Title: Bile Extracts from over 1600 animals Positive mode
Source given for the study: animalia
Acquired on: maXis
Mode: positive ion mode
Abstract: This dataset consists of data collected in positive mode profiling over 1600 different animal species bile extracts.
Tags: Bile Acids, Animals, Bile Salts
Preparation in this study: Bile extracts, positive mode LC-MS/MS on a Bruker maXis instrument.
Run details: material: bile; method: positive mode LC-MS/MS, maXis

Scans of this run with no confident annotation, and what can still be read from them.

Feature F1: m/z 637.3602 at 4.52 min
114.066/0.24; 184.073/0.08; 461.323/1.00 = C26H46NaO5+; 462.326/0.38; 463.330/0.07; 474.254/0.08; 479.332/0.06; 506.297/0.05; 619.347/0.09 = C32H52NaO10+ loss of H2O; 637.357/0.40 = precursor
-> Likely formula C32H54O11 ([M+Na]+, ion C32H54NaO11+). This ion alone may not settle the call.

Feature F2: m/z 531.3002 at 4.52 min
126.023/0.82; 145.102/0.53 = C11H13+; 222.080/0.42; 225.163/0.38 = C17H21+; 251.182/0.47 = C16H27S+; 253.194/0.39 = C19H25+; 351.268/0.46; 397.306/0.76; 415.319/0.44; 476.280/1.00
-> The ion is C27H47O8S+. This scan alone may not settle the call.
Candidates for C27H48O9S [M+H-H2O]+, with the chance of each: 0.16 5beta-scymnol sulfate, CC(CCC(O)C(CO)COS(=O)(=O)O)C1CCC2C3C(O)CC4CC(O)CCC4(C)C3CC(O)C12C | 0.84 not listed

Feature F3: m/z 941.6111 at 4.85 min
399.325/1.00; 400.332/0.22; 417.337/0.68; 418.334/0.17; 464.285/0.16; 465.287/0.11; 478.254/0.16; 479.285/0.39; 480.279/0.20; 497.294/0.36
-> Best ion formula, uncertain: C51H86N2NaO12+. This ion alone may not settle the call.

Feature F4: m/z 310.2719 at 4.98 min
109.104/0.10; 123.119/0.11; 149.023/0.09; 185.131/0.09; 262.256/0.13; 264.261/0.22; 274.256/0.19; 292.262/1.00 = C19H34NO+ loss of H2O; 293.268/0.20; 310.269/0.27
-> The ion is C19H36NO2+. This scan alone may not settle the call.

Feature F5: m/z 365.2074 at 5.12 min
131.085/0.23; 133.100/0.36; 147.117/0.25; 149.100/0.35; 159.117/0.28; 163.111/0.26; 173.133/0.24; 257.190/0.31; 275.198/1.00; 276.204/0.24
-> Small ions: 159.117 C12H15+, 147.117 C11H15+.

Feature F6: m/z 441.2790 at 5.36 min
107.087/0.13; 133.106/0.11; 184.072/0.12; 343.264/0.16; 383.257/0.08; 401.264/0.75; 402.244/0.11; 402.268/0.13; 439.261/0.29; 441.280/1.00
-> Small ions: 107.087 C8H11+.

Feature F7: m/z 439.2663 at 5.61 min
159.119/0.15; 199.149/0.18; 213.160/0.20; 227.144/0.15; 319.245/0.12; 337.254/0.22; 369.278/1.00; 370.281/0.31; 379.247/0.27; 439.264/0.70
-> Neutral losses: C2H4O2 to 379.247.

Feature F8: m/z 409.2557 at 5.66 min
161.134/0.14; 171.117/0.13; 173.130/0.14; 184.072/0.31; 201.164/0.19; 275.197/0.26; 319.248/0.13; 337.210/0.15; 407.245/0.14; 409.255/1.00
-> Small ions: 171.117 C13H15+.

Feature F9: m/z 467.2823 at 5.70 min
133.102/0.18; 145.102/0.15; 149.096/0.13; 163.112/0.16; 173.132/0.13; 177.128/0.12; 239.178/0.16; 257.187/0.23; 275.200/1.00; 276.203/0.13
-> Small ions: 133.102 C10H13+.

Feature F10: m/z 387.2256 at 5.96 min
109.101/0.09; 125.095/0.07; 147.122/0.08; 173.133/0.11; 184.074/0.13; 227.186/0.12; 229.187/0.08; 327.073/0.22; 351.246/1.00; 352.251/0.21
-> Small ions: 173.133 C13H17+.

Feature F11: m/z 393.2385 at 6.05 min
131.086/0.26 = C10H11+; 133.101/0.27 = C10H13+; 145.101/0.34 = C11H13+; 147.116/0.23 = C11H15+; 149.096/0.32 = C10H13O+; 159.115/0.25; 163.110/0.20; 173.132/0.24 = C13H17+; 257.187/0.27; 275.200/1.00
-> Best ion formula, uncertain: C24H34NaO3+. This ion alone may not settle the call.

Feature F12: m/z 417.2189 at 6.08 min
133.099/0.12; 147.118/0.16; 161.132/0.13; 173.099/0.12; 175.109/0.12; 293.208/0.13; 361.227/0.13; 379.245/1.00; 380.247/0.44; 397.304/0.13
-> No confident match or formula.

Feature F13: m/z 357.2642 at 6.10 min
95.087/0.19 = C7H11+; 109.101/0.16 = C8H13+; 121.100/0.20 = C9H13+; 133.102/0.17 = C10H13+; 135.119/0.14; 247.206/0.18 = C17H27O+; 265.215/0.20 = C17H29O2+ loss of C3H8O3; 275.194/0.27; 293.210/1.00 = C18H29O3+ loss of C2H8O2; 294.214/0.17
-> Likely formula C20H36O5 ([M+H]+, ion C20H37O5+).
Candidates for C20H36O5 [M+H]+, with the chance of each: 0.09 dimethyl 9-oxooctadecanedioate, COC(=O)CCCCCCCCC(=O)CCCCCCCC(=O)OC | 0.06 CCOC(=O)CCCCCCCC(=O)CCCCCCCCC(=O)O (in silico) | 0.85 not listed

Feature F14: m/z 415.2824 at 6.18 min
109.101/0.23 = C8H13+; 135.119/0.23; 161.097/0.33 = C11H13O+; 161.132/0.21 = C12H17+; 163.146/0.23 = C12H19+; 173.097/0.28 = C12H13O+; 175.114/0.40; 261.226/0.23; 397.307/0.57; 415.281/1.00 = precursor
-> Best ion formula, uncertain: C26H39O4+. This ion alone may not settle the call.

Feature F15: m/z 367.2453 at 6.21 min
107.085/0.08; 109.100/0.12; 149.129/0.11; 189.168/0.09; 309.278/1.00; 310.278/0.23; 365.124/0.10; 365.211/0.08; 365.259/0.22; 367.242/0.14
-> Best ion formula, uncertain: C21H35O5+. This ion alone may not settle the call. Some main peaks are unassigned, so the spectrum may be mixed.

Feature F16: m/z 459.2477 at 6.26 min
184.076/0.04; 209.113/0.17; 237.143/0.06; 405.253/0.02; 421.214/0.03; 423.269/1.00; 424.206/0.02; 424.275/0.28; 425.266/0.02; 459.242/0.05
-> Best ion formula, uncertain: C23H40O7P+. This scan alone may not settle the call. Some main peaks are unassigned, so the spectrum may be mixed.

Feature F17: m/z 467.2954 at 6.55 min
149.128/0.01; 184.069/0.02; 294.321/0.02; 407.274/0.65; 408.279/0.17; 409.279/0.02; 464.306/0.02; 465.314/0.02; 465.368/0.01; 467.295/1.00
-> Best ion formula, uncertain: C27H45O4S+. What was isolated is the M+2 isotope of that ion.

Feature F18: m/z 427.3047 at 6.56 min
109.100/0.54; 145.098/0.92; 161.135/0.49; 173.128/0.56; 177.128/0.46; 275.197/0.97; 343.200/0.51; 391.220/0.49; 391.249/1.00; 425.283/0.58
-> Not annotated.

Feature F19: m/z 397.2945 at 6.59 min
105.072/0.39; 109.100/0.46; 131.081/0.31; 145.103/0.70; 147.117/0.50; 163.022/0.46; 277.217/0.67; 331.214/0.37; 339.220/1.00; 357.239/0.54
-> Best ion formula, uncertain: C23H41O5+. Some main peaks are unassigned, so the spectrum may be mixed.

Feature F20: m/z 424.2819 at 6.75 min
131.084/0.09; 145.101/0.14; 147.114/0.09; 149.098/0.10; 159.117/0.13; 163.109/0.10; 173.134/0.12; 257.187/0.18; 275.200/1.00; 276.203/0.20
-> Small ions: 159.117 C12H15+.

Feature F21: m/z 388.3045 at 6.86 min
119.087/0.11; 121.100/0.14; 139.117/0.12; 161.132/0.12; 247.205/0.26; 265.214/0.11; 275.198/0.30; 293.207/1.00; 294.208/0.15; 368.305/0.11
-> Small ions: 161.132 C12H17+.

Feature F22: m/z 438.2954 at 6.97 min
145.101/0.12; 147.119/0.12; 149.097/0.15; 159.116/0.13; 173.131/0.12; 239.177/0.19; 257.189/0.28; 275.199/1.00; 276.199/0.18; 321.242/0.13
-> Small ions: 145.101 C11H13+.

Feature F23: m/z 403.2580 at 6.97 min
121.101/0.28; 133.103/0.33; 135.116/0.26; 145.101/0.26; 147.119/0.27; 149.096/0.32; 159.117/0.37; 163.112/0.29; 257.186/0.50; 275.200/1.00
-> Small ions: 159.117 C12H15+.

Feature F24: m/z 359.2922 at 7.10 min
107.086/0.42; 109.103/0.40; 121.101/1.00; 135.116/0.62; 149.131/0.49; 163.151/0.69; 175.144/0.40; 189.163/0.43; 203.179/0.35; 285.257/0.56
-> Likely COC(=O)CC(C)C1CCC2C3CCC4CC(O)CCC4(C)C3CCC12C or a close isomer (C24H40O3, [M+H-H2O]+).

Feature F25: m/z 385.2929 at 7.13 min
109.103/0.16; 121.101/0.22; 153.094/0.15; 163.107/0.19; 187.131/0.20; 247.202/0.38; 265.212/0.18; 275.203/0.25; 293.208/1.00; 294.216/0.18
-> Small ions: 121.101 C9H13+.

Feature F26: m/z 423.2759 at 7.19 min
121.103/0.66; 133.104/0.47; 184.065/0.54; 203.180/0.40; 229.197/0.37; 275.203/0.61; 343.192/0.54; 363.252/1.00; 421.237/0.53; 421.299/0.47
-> Unassigned.

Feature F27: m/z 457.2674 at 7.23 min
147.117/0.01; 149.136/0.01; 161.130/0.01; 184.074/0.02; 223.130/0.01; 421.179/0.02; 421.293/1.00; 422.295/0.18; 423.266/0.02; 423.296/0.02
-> Best ion formula, uncertain: C29H38NaO3+. This ion alone may not settle the call. Some main peaks are unassigned, so the spectrum may be mixed.

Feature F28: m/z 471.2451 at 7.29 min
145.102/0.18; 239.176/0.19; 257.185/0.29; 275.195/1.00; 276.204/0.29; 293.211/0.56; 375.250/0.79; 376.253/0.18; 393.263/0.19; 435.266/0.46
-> Neutral losses: HCl to 435.266.

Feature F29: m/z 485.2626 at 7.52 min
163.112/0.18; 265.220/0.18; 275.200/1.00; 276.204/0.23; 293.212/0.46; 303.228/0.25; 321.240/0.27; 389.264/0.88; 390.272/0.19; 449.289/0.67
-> Neutral losses: HCl to 449.289.

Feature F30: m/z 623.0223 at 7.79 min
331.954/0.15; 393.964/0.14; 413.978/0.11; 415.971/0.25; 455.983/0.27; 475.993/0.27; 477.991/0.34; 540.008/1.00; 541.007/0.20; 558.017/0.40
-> Reads as inorganic or metal-containing ion.

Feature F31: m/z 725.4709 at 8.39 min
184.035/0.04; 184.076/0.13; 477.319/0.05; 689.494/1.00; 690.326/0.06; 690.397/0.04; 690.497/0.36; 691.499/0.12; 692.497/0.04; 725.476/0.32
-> Best ion formula, uncertain: C42H70KO7+. This ion alone may not settle the call. Some main peaks are unassigned, so the spectrum may be mixed.

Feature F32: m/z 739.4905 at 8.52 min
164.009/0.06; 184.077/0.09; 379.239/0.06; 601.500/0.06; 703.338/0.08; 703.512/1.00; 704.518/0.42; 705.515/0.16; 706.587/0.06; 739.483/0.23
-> Best ion formula, uncertain: C46H68NaO6+. This ion alone may not settle the call. Some main peaks are unassigned, so the spectrum may be mixed.

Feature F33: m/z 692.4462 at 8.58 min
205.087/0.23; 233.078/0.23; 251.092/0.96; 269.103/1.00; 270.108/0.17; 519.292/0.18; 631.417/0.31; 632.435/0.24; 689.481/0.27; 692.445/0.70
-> Formula candidates: C35H67NO10P+, score 0.18.

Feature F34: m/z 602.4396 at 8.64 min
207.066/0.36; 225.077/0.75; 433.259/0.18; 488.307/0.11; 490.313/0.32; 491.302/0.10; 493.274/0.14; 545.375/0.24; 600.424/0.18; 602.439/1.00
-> Formula candidates: C36H60NO6+, score 0.43.
